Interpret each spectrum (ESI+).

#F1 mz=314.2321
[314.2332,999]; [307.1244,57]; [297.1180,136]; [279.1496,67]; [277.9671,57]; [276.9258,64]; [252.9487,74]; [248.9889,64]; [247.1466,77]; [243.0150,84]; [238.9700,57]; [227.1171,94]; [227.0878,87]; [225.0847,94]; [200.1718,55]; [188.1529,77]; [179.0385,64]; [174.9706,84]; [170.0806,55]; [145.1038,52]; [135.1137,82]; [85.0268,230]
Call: Not annotated. RT = 6.0 min

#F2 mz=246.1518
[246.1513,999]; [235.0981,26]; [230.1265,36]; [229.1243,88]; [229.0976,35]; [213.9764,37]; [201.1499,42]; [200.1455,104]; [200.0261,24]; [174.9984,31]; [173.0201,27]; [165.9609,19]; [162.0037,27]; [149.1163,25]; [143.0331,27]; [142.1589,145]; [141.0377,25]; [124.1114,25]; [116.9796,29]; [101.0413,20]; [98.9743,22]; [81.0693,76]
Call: Ion formula probably C12H24NO2S+. RT = 6.0 min

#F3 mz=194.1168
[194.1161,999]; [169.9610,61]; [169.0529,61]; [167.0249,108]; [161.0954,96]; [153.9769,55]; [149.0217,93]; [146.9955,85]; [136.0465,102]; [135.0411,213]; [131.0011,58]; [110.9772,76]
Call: Ion formula probably C11H16NO2+. RT = 6.0 min

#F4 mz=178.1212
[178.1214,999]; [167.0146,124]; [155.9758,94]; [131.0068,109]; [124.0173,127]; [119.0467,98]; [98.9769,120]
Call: Ion formula probably C11H16NO+. RT = 6.0 min

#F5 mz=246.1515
[246.1513,999] = precursor; [236.1267,12]; [229.1244,111] = C12H21O2S+; [218.1510,11]; [204.1068,30]; [201.1537,15]; [200.1450,57] = C11H22NS+; [200.1085,11] = C10H18NOS+; [199.0144,13]; [197.0293,11]; [183.1188,18] = C11H19S+; [157.1015,15]; [155.1234,12]; [143.1590,15]; [142.1572,85] = C9H20N+; [142.1188,12]; [105.0056,21]; [100.1130,13]; [95.0848,11] = C7H11+; [87.0255,15] = C4H7S+; [81.0672,37]; [76.0226,21]
Call: Ion C12H24NO2S+, likely [M+H]+ of C12H23NO2S; structure open. RT = 6.1 min

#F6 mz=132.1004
[132.0996,999] = precursor; [113.9600,80]; [104.0553,51]; [100.9904,86]; [86.0958,663] = C5H12N+; [84.0442,83] = C4H6NO+
Call: Ion formula probably C6H14NO2+. RT = 6.1 min.
Candidates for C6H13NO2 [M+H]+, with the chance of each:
  Leucine, CC(C)CC(N)C(=O)O 0.11
  not listed 0.89

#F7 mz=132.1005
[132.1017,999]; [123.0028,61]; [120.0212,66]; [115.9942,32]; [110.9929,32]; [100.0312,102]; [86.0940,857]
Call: Ion formula probably C6H14NO2+. A better scan would help confirm this. RT = 6.1 min

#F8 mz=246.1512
[246.1514,999] = precursor; [230.1267,22]; [230.1001,28]; [229.1265,128]; [228.1094,19]; [223.0457,17]; [217.0206,16]; [210.1205,18]; [203.9659,17]; [175.9770,32]; [157.1071,28]; [153.1560,13]; [142.1577,195] = C9H20N+; [133.0111,16]; [127.1127,14]; [123.1146,22] = C9H15+; [120.0102,14] = C3H6NO2S+; [118.9994,15]; [115.1057,19]; [106.0854,13] = C4H12NO2+; [87.0227,34]; [86.0034,15]
Call: Ion C12H24NO2S+, likely [M+H]+ of C12H23NO2S; structure open. A better scan would help confirm this. RT = 6.1 min

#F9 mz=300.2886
[300.2884,999] = precursor; [284.2837,19]; [283.2793,74]; [282.2780,374] = C18H36NO+; [282.0576,10]; [265.2714,61]; [264.2679,305] = C18H34N+; [238.2527,10]; [154.1607,9]; [123.1189,11]; [109.0982,22]; [97.0963,10]; [95.0862,13]; [83.0835,22]; [81.0695,34] = C6H9+
Call: Ion C18H38NO2+, likely [M+H]+ of C18H37NO2; structure open. A better scan would help confirm this. RT = 6.2 min

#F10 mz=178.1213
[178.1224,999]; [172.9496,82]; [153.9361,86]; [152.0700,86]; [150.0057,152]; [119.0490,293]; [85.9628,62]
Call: Ion formula probably C11H16NO+. A better scan would help confirm this. RT = 6.2 min

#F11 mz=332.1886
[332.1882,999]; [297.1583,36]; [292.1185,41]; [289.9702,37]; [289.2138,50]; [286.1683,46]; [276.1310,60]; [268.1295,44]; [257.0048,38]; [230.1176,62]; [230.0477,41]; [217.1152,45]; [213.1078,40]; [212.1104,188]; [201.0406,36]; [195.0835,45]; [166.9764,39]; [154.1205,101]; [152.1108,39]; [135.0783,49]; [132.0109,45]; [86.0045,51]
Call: No confident match or formula. RT = 6.3 min

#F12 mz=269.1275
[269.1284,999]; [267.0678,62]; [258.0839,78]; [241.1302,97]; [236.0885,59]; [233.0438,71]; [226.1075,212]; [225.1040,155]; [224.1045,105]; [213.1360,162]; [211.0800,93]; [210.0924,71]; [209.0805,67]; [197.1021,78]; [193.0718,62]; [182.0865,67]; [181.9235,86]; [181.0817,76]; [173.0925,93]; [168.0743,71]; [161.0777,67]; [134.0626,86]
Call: Ion C16H17N2O2+, likely [M+H]+ of C16H16N2O2; structure open. RT = 6.3 min

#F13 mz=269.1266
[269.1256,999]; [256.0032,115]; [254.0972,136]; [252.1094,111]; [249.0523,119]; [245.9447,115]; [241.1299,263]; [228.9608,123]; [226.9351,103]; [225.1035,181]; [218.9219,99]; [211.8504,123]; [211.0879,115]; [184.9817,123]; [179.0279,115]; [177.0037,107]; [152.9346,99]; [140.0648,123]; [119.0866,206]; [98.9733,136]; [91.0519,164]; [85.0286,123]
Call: Ion formula probably C16H17N2O2+. A better scan would help confirm this. RT = 6.3 min

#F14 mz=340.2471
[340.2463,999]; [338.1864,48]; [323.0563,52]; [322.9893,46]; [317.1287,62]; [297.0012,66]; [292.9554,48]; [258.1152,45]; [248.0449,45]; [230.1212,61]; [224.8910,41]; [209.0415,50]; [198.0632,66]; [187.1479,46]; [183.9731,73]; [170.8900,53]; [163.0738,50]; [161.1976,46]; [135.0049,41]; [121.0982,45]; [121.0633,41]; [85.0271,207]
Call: Ion formula probably C19H34NO4+. RT = 6.3 min

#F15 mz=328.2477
[328.2464,999] = precursor; [310.2796,14]; [307.7000,14]; [307.0306,17]; [285.0510,13]; [281.0929,16]; [279.0364,13]; [269.1732,116] = C15H25O4+; [246.9805,21]; [246.1888,24]; [233.0772,28]; [232.0668,22]; [227.1757,11]; [225.1149,11]; [207.9528,15]; [198.0060,13]; [157.1005,22] = C12H13+; [137.0601,19]; [131.0353,15]; [129.0757,17]; [99.9808,15]; [85.0265,225] = C4H5O2+
Call: Ion formula probably C18H34NO4+. Likely class: Fatty Acyls. RT = 6.3 min

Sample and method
Organism: Mus musculus
Instrument: Bruker impact HD (Q-TOF)
Sample: time: embryonic day 15.5
Data set: Maternal and fetal metabolites during MIA (mosue) E15.5
Accession: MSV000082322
